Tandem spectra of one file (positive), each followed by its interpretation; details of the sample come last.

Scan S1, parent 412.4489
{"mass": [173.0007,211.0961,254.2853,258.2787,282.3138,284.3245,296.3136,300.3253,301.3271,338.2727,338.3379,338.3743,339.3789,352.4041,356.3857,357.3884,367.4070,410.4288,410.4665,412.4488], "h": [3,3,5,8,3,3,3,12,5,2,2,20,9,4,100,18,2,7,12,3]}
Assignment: Best ion formula, uncertain: C27H58NO+. A better scan would help confirm this. RT 650 s.

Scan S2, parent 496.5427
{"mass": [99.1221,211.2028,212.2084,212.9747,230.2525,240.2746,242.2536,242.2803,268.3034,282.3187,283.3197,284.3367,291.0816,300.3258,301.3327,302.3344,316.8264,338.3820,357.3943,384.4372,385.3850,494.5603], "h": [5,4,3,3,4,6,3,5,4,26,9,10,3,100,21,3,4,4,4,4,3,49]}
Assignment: Best ion formula, uncertain: C33H70NO+. A better scan would help confirm this. RT 643 s.

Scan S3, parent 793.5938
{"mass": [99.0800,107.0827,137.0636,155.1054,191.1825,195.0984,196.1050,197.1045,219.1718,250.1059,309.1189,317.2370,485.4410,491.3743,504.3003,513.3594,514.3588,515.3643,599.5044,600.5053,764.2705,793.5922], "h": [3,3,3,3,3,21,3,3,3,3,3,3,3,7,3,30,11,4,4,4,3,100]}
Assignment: Best ion formula, uncertain: C48H82NaO7+. A better scan would help confirm this. RT 652 s.

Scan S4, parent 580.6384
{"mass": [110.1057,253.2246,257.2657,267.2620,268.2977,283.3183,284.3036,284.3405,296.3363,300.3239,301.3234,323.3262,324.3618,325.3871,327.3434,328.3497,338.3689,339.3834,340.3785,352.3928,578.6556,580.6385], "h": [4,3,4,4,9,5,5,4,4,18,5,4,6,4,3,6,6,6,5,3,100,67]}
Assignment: The ion is C39H82NO+. A better scan would help confirm this. RT 648 s.

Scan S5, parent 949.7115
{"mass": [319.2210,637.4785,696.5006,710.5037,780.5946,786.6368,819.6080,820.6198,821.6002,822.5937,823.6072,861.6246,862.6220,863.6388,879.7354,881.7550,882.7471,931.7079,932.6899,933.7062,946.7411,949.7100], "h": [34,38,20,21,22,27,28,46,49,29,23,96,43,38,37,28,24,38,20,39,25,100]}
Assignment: Mass differences fit NH3 to 932.6899, H2O to 931.7079. RT 666 s.

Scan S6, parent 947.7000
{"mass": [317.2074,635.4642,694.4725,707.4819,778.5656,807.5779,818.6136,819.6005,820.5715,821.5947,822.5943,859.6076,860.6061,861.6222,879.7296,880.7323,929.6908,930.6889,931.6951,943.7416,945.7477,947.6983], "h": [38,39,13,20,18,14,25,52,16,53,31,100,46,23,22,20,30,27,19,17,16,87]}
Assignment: Mass differences fit H2O to 929.6908. RT 639 s.

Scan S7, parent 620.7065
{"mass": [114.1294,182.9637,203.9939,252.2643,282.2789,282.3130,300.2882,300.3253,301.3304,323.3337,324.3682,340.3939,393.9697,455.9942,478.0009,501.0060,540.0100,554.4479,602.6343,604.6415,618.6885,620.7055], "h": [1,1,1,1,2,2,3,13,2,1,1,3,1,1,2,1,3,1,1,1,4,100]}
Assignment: Reads as inorganic or metal-containing ion. A better scan would help confirm this. Confidence 0.77. RT 658 s.

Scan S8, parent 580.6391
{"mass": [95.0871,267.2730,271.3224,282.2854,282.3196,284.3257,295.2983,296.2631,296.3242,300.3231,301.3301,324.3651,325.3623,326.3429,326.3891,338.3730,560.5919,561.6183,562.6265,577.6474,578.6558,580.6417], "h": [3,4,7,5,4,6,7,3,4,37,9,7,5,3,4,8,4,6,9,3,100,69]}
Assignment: Best ion formula, uncertain: C39H82NO+. A better scan would help confirm this. Much of the strong signal is not assigned to this ion. RT 663 s.

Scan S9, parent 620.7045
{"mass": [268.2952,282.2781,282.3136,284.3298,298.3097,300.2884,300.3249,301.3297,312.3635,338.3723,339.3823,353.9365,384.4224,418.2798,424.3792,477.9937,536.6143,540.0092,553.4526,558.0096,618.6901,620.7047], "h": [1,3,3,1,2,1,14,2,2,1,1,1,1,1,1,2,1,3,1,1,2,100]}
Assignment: Reads as inorganic or metal-containing ion. A better scan would help confirm this. Confidence 0.78. RT 656 s.

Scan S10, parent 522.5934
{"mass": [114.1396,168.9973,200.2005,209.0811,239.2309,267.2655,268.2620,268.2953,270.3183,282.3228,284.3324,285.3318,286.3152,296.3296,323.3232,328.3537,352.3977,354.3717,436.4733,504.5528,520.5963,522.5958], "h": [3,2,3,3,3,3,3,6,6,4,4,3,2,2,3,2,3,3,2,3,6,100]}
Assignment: Best ion formula, uncertain: C36H76N+. A better scan would help confirm this. RT 649 s.

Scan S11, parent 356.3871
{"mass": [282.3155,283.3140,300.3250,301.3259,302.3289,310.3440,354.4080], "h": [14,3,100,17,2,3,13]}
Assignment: Mass differences fit C4H8 to 300.3250. Tentative formulas, best first: C23H50NO+ (score 0.56, explains 52%). Top candidate: [M+H]+ of C23H49NO. Under C23H50NO+: fragments: 300.3250 C19H42NO+, 282.3155 C19H40N+. RT 656 s.

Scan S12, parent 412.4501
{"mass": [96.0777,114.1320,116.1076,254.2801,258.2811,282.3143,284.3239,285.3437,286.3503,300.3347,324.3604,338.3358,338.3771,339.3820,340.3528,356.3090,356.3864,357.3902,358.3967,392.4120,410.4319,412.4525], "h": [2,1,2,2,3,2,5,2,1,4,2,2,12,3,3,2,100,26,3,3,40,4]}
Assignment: The ion is C27H58NO+. A better scan would help confirm this. RT 643 s.

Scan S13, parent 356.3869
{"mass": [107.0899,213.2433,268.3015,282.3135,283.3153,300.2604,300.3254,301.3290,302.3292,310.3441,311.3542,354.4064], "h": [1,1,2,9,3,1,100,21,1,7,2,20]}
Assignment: Mass differences fit C4H8 to 300.3254. Tentative formulas, best first: C23H50NO+ (score 0.46, explains 38%). RT 655 s.

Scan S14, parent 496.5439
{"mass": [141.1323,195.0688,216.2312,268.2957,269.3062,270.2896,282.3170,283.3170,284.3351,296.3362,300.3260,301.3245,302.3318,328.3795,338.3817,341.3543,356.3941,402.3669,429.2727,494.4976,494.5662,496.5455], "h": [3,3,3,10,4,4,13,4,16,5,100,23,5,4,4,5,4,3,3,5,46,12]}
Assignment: Best ion formula, uncertain: C33H70NO+. A better scan would help confirm this. Confidence 0.78. RT 645 s.
Annotated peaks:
  282.3170: C19H40N+
  300.3260: C19H42NO+
  496.5455: precursor

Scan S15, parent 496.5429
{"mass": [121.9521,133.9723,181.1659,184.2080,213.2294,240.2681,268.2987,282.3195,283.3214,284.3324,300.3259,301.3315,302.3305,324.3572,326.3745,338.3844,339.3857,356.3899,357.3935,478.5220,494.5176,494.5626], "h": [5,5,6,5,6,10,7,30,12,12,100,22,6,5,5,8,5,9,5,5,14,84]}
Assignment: The ion is C33H70NO+. RT 641 s.

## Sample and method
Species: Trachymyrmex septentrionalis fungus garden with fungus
Instrument: maXis
Run details: extract: dichloromethane-methanol 2:1; strain: JKS1884; material: fungus garden; method: C18 reverse phase, ESI positive, maXis Q-TOF
Data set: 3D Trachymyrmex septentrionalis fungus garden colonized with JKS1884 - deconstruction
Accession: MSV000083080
